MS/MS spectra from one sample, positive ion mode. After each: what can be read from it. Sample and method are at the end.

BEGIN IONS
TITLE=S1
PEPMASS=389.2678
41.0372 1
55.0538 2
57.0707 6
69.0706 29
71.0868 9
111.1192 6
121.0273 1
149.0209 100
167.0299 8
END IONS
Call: Composition C24H37O4+; not identified further. Another ion of the same compound would help confirm this. Much of the strong signal is not assigned to this ion. tR 0.5 min.

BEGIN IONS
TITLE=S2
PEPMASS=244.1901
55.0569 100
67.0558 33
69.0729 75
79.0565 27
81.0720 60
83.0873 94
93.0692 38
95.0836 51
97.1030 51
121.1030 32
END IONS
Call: Composition C13H26NO3+; not identified further. Another ion of the same compound would help confirm this. Much of the strong signal is not assigned to this ion. tR 0.5 min.

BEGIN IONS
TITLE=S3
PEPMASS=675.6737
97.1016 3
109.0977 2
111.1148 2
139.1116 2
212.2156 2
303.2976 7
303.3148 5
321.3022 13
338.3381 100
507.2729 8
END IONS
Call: Best ion formula, uncertain: C44H87N2O2+. Another ion of the same compound would help confirm this. Much of the strong signal is not assigned to this ion. tR 0.5 min.

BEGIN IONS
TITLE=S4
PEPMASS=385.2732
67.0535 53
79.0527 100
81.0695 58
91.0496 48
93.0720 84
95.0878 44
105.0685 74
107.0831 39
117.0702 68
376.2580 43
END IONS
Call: By mass alone: 117.0702 C9H9+, 81.0695 C6H9+. tR 0.6 min.

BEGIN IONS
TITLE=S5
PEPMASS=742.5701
86.0958 1
104.1055 1
184.0756 95 C12H10NO+
339.2870 1
601.5207 34 C39H69O4+
683.4369 2
683.4626 2
706.5524 12 C42H77NO5P+
706.6047 2
742.5745 100 precursor
END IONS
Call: Likely formula C42H80NO7P ([M+H]+, ion C42H81NO7P+). Class: Glycerophospholipids. Confidence 0.86. tR 0.6 min.

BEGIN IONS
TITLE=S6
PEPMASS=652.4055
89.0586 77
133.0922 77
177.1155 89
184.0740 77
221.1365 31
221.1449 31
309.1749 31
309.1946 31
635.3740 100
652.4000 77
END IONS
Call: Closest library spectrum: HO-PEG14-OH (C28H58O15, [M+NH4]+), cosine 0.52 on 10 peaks; too weak to name it. By mass alone: 89.0586 C4H9O2+. Often a marker: 89.0586 (polyethylene glycol unit); isomers are possible. tR 0.7 min.

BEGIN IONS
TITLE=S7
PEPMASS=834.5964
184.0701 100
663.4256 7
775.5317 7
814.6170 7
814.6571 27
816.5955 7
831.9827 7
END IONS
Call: Best ion formula, uncertain: C48H85NO8P+. tR 0.7 min.

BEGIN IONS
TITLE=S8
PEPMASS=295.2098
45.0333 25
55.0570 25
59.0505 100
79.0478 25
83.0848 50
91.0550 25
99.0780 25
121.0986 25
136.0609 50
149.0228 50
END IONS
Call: By mass alone: 91.0550 C7H7+, 83.0848 C6H11+, 45.0333 C2H5O+. Often a marker: 91.0550 (benzyl or tropylium); isomers are possible. tR 0.7 min.

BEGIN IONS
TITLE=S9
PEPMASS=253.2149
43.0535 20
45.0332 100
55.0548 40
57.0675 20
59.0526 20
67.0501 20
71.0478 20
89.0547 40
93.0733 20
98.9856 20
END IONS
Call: By mass alone: 55.0548 C4H7+, 45.0332 C2H5O+, 43.0535 C3H7+. The spectrum may be mixed. tR 0.8 min.

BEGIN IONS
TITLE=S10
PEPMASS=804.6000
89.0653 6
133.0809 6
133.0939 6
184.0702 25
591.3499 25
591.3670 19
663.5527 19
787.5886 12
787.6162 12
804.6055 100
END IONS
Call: Unknown. tR 0.8 min.

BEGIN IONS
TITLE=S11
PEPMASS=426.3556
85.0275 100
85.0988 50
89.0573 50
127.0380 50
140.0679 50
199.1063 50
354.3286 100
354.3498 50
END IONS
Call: Best ion formula, uncertain: C23H49NNaO4+. Another ion of the same compound would help confirm this. The spectrum may be mixed. tR 0.8 min.

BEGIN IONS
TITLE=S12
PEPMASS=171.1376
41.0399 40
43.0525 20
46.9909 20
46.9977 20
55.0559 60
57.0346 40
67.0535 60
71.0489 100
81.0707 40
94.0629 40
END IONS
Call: Composition C10H19O2+; not identified further. Much of the strong signal is not assigned to this ion. tR 0.8 min.

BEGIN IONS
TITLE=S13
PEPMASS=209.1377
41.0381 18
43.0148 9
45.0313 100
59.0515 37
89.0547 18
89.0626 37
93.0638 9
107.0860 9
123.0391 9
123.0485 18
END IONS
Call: Best ion formula, uncertain: C9H21O5+. Much of the strong signal is not assigned to this ion. tR 0.9 min.

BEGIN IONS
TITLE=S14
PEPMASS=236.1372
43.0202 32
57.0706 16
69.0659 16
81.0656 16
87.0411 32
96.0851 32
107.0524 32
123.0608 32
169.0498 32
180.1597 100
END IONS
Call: By mass alone: 57.0706 C4H9+. tR 0.9 min.

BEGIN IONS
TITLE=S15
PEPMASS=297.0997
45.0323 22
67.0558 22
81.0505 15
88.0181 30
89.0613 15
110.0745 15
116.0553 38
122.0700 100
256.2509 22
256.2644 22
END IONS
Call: By mass alone: 45.0323 C2H5O+. tR 1.0 min.

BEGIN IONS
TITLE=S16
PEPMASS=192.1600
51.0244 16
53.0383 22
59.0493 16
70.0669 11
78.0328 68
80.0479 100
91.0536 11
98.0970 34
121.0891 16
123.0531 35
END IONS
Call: [M+H]+ of C9H21NO3; best candidate, uncertain: Triisopropanolamine, CC(O)CN(CC(C)O)CC(C)O. tR 1.0 min.

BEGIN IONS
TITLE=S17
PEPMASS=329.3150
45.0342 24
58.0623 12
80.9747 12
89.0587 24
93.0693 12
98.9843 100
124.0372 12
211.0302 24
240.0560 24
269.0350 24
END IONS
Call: By mass alone: 93.0693 C7H9+, 89.0587 C4H9O2+, 45.0342 C2H5O+. Often a marker: 89.0587 (polyethylene glycol unit); isomers are possible. The spectrum may be mixed. tR 1.1 min.

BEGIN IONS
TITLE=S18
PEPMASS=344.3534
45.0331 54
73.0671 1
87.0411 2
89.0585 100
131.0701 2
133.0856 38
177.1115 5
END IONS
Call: By mass alone: 89.0585 C4H9O2+, 45.0331 C2H5O+. Often a marker: 89.0585 (polyethylene glycol unit); isomers are possible. The spectrum may be mixed. tR 1.1 min.

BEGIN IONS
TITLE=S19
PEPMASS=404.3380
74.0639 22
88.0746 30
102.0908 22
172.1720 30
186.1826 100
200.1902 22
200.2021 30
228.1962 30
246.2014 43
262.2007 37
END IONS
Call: By mass alone: 88.0746 C4H10NO+. tR 1.1 min.

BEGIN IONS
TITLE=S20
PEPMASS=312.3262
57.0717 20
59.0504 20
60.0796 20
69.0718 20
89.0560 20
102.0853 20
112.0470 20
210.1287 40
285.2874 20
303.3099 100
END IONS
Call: Best ion formula, uncertain: C20H42NO+. Another ion of the same compound would help confirm this. tR 1.2 min.

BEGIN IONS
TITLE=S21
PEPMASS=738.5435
361.2557 33
361.2744 33 C23H37O3+
378.2617 33 C22H36NO4+
378.2781 33
597.4760 100
597.5103 67
679.4438 67
679.4694 33 C39H68O7P+
END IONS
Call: Best ion formula, uncertain: C42H77NO7P+. Confidence 0.60. tR 1.4 min.

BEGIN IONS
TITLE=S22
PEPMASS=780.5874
86.0908 5
123.1125 5
124.9984 5 C2H6O4P+
146.9781 10
184.0741 100
185.0859 5
597.4963 15 C36H70O4P+
639.5076 10 C38H72O5P+
639.5396 15
721.4719 34
END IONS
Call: Best ion formula, uncertain: C45H83NO7P+. tR 1.4 min.

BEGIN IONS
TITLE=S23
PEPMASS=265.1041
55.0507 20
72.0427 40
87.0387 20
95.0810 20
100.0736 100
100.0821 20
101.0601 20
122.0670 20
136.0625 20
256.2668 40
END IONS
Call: Losses from the precursor: C5H7NO3 to 136.0625. tR 1.5 min.

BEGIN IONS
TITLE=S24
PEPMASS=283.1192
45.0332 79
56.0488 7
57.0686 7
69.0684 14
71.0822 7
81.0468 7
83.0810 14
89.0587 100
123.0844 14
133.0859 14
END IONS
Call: By mass alone: 89.0587 C4H9O2+, 57.0686 C4H9+, 56.0488 C3H6N+, 45.0332 C2H5O+. Often a marker: 89.0587 (polyethylene glycol unit); isomers are possible. The spectrum may be mixed. tR 1.5 min.

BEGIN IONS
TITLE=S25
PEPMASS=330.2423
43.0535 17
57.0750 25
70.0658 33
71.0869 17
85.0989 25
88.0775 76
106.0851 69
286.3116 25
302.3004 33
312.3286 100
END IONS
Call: By mass alone: 106.0851 C4H12NO2+, 70.0658 C4H8N+, 43.0535 C3H7+. Often a marker: 70.0658 (proline immonium); isomers are possible. The spectrum may be mixed. tR 1.5 min.

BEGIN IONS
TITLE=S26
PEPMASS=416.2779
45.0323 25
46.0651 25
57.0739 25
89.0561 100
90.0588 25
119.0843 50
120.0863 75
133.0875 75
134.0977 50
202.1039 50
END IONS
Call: Best ion formula, uncertain: C25H38NO4+. This spectrum alone may not be enough to confirm it. Much of the strong signal is not assigned to this ion. tR 1.5 min.

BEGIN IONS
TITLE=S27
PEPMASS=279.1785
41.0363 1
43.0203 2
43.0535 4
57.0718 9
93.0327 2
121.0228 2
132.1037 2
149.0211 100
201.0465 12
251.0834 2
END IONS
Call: Best ion formula, uncertain: C13H27O6+. Much of the strong signal is not assigned to this ion. tR 1.5 min.

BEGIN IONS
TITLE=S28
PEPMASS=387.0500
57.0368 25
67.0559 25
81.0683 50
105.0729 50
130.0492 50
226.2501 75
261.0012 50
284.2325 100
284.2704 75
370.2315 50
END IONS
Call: By mass alone: 130.0492 C5H8NO3+. The spectrum may be mixed. tR 1.5 min.

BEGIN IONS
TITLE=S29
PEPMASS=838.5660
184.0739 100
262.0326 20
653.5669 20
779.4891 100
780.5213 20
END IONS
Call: Best ion formula, uncertain: C48H82NNaO7P+. Another ion of the same compound would help confirm this. The spectrum may be mixed. tR 1.5 min.

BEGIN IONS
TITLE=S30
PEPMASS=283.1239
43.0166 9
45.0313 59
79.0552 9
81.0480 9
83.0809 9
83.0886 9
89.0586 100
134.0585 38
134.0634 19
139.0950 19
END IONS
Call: By mass alone: 89.0586 C4H9O2+, 79.0552 C6H7+, 43.0166 C2H3O+. Often a marker: 89.0586 (polyethylene glycol unit); isomers are possible. The spectrum may be mixed. tR 1.6 min.

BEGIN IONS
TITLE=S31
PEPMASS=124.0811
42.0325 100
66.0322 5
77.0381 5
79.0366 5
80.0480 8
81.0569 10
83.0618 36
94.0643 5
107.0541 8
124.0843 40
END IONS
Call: Not annotated. tR 1.7 min.

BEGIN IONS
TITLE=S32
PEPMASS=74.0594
42.0334 33 C2H4N+
43.0185 28 C2H3O+
44.0513 21
45.0333 45 C2H5O+
46.0670 15
56.0478 80
57.0347 100 C3H5O+
58.0302 15
59.0354 15
74.0628 15
END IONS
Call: Composition C3H8NO+; not identified further. May be an in-source fragment. Confidence 0.97. tR 1.7 min.

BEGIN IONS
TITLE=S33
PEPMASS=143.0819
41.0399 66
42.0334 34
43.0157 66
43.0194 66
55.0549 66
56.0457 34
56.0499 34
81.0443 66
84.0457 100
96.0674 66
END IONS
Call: Best ion formula, uncertain: C6H11N2O2+. Another ion of the same compound would help confirm this. tR 1.7 min.

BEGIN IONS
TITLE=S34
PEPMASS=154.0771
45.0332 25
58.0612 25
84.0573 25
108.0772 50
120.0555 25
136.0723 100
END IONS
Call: Best ion formula, uncertain: C8H10NO2+. The selected precursor is its M+2 isotope peak. The spectrum may be mixed. tR 1.8 min.

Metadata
Organism or sample type: Homo sapiens
MS platform: ABI Sciex 6600 TripleTOF
Genotype: circLARP2 knockout
Material: Cultured cells
Strain: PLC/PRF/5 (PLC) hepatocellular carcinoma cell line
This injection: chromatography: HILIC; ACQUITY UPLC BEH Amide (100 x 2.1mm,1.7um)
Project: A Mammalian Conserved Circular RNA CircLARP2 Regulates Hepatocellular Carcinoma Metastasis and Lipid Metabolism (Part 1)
